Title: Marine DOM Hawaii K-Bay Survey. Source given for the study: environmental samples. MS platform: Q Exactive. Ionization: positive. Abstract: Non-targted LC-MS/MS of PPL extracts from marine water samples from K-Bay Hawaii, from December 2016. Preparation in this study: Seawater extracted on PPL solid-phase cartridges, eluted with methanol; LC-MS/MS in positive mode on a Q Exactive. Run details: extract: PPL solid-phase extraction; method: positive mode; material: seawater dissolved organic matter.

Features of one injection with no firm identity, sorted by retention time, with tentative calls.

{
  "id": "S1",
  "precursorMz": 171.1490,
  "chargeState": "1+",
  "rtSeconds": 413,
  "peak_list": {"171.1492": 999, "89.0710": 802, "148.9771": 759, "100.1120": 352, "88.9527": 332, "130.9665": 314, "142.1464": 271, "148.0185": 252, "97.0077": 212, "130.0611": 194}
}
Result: By mass alone: 100.1120 C6H14N+, 89.0710 C3H9N2O+.

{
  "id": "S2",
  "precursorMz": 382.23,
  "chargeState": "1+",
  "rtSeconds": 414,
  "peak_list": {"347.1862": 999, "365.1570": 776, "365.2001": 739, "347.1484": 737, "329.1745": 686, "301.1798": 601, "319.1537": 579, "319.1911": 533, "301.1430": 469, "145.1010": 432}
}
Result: By mass alone: 145.1010 C11H13+.

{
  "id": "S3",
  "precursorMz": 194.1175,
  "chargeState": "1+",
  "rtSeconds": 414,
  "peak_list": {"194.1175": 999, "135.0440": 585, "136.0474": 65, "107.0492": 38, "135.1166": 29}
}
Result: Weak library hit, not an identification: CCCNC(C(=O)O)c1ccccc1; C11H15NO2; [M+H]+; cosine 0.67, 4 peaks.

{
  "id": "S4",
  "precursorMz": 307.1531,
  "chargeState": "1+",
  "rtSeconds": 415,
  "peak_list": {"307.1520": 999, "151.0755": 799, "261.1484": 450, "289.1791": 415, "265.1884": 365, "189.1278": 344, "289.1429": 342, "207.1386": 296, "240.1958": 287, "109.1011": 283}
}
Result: By mass alone: 109.1011 C8H13+.

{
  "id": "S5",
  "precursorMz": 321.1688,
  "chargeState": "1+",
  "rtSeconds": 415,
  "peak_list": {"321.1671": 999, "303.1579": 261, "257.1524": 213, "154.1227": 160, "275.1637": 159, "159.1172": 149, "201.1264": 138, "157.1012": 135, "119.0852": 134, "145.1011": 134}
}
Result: By mass alone: 159.1172 C12H15+, 157.1012 C12H13+, 145.1011 C11H13+, 119.0852 C9H11+.

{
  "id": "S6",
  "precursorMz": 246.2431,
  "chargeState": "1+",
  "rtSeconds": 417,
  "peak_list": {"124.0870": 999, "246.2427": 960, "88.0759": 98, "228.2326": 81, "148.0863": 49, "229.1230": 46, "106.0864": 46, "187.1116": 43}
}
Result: By mass alone: 88.0759 C4H10NO+.

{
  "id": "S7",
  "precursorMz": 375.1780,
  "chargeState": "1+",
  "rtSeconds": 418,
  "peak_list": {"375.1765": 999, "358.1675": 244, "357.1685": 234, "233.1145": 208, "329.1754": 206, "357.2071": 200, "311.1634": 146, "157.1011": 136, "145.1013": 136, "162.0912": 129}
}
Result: By mass alone: 157.1011 C12H13+, 145.1013 C11H13+.

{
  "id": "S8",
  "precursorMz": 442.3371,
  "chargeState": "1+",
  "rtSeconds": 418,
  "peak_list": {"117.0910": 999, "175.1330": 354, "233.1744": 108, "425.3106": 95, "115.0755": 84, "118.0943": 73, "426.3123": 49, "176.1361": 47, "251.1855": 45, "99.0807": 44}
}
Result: By mass alone: 115.0755 C6H11O2+.

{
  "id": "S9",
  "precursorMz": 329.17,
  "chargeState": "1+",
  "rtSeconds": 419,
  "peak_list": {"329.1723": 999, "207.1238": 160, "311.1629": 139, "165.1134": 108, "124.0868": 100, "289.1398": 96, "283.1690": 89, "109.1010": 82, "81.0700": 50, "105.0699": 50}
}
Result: By mass alone: 124.0868 C6H10N3+, 109.1010 C8H13+, 105.0699 C8H9+, 81.0700 C6H9+.

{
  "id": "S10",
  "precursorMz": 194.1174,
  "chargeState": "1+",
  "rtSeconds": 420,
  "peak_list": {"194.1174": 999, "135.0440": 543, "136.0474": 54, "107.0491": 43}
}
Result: Unassigned.

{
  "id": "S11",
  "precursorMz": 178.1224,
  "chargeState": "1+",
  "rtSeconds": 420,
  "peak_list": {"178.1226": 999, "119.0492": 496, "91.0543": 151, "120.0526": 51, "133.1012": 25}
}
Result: By mass alone: 133.1012 C10H13+, 91.0543 C7H7+.

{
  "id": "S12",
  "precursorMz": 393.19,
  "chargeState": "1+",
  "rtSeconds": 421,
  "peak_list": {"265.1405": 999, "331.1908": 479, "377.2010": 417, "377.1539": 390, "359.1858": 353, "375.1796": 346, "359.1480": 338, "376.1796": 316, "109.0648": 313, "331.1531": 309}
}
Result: No annotation.

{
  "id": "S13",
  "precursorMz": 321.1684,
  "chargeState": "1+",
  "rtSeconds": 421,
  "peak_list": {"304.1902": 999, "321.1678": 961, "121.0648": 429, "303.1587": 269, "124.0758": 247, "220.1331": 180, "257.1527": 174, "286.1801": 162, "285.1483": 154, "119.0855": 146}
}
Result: By mass alone: 124.0758 C7H10NO+, 119.0855 C9H11+.

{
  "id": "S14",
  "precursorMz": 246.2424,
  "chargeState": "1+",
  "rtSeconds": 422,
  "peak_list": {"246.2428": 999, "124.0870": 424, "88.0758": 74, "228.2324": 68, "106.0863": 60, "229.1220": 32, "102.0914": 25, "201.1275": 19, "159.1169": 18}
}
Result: By mass alone: 106.0863 C4H12NO2+, 88.0758 C4H10NO+.

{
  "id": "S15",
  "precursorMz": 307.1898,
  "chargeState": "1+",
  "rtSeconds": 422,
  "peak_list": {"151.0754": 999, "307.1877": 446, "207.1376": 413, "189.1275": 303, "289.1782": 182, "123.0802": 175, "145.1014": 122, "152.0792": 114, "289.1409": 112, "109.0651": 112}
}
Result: By mass alone: 145.1014 C11H13+, 109.0651 C7H9O+.
